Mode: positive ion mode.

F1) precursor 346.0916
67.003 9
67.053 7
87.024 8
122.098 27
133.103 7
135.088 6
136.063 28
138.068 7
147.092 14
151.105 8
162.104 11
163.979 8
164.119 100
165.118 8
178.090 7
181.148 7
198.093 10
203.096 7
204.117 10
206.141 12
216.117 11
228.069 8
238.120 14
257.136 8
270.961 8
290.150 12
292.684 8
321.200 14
Low-mass fragments fit 122.098 C8H12N+. No formula scored well. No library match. RT 0.5 min.

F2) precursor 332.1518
62.013 12
75.940 10
95.068 12
105.035 57
106.039 9
108.045 10
116.959 9
119.036 7
124.015 10
129.098 9
148.115 6
149.033 6
149.060 100 C9H9O2+ (loss of C9H13NO3)
149.084 10
150.064 8
154.008 6
168.991 7
174.989 8
177.017 6 C9H5O4+ (loss of C9H17NO)
198.068 10
214.073 7
214.125 9
218.943 8
223.122 6
247.971 9
263.168 8
276.136 5
277.009 6
Likely Diethylene glycol dibenzoate, O=C(OCCOCCOC(=O)c1ccccc1)c1ccccc1 (C18H18O5, [M+NH4]+). A better scan would help confirm this. Confidence 0.76. RT 1.1 min.
Ranked candidates for C18H18O5 [M+NH4]+: Diethylene glycol dibenzoate, O=C(OCCOCCOC(=O)c1ccccc1)c1ccccc1: 0.76; not listed: 0.24

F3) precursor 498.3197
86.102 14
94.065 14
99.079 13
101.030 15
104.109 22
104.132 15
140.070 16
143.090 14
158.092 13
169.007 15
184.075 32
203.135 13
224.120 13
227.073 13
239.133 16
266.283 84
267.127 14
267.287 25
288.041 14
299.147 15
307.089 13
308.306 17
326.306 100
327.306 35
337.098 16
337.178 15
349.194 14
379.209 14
Low-mass fragments fit 94.065 C6H8N+. Candidate ion formulas, none certain: C23H49NO8P+, score 0.23. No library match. RT 5.9 min.

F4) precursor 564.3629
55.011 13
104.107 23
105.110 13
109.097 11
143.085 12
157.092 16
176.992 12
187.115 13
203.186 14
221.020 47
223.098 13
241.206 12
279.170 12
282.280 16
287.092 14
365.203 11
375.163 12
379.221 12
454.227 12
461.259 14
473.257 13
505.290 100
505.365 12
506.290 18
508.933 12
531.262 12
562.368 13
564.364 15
Precursor loses C3H9N to 505.290. Low-mass fragments fit 143.085 C11H11+, 104.107 C5H14NO+. No formula scored well. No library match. RT 6.2 min.

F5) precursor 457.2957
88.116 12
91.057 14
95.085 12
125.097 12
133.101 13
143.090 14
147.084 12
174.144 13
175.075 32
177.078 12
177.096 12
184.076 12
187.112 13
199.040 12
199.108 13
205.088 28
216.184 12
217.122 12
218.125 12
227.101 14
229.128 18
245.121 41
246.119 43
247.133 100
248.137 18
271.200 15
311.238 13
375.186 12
Best ion formula, uncertain: C28H41O5+. A better scan would help confirm this. Much of the strong signal is not assigned to this ion. RT 6.5 min.

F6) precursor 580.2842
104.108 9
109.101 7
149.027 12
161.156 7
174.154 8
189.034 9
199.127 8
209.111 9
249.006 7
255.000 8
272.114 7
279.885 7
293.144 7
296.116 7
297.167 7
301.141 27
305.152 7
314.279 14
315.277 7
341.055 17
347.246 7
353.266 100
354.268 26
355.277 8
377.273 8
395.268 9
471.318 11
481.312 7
Low-mass fragments fit 109.101 C8H13+, 104.108 C5H14NO+. No formula scored well. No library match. RT 6.7 min.

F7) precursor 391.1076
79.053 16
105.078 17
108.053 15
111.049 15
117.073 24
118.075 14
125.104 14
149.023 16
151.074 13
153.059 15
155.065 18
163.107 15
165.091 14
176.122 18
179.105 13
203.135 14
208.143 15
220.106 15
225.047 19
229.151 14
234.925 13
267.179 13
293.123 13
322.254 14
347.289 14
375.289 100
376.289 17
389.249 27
Low-mass fragments fit 163.107 C6H15N2O3+. No formula scored well. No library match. RT 7.1 min.

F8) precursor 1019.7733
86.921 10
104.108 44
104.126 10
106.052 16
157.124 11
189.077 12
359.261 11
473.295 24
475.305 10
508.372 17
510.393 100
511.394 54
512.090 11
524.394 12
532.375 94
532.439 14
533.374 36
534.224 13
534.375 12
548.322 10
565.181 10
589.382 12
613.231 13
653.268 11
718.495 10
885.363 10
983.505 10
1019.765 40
Best ion formula, uncertain: C52H113N2O12P2+. Another ion of the same compound would help confirm this. RT 7.4 min.

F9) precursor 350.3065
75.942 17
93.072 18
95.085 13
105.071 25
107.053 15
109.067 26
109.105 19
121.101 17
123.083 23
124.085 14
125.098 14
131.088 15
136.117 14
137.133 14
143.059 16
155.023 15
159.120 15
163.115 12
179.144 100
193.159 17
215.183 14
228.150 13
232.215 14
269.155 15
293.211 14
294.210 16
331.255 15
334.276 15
Best ion formula, uncertain: C22H40NO2+. Much of the strong signal is not assigned to this ion. RT 8.3 min.

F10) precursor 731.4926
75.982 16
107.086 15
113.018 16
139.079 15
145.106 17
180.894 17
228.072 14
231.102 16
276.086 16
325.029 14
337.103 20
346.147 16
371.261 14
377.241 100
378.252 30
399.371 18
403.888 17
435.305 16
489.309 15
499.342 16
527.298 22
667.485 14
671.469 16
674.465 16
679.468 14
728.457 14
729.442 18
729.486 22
Precursor loses C2H4O2 to 671.469. Low-mass fragments fit 107.086 C8H11+. No formula scored well. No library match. RT 8.3 min.

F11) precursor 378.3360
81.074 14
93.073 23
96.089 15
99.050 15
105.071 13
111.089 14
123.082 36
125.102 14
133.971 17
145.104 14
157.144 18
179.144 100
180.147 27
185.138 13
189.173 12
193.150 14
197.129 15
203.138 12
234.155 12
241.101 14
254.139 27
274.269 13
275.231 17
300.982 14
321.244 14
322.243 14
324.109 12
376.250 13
Best ion formula, uncertain: C24H44NO2+. Much of the strong signal is not assigned to this ion. RT 9.0 min.

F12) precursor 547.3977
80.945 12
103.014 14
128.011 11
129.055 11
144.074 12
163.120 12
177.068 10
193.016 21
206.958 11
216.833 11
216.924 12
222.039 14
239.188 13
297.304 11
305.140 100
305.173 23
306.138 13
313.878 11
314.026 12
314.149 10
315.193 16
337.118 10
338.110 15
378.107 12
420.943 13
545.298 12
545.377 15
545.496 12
Likely formula C33H54O6 ([M+H]+, ion C33H55O6+). Much of the strong signal is not assigned to this ion. RT 10.7 min.

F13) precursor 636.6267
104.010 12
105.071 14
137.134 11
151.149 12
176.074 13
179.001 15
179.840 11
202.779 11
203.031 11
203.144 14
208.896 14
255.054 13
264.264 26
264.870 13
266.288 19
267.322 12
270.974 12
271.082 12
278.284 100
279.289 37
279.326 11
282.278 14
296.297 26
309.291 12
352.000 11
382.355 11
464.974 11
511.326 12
Probably Cer 41:1;O2, C41H81NO3, as [M+H]+. Much of the strong signal is not assigned to this ion. RT 11.3 min.

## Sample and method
Organism: Porites
MS platform: maXis
Study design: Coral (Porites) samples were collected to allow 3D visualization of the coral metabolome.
Material: coral tissue
Title: 3D Coral Metabolomics
MassIVE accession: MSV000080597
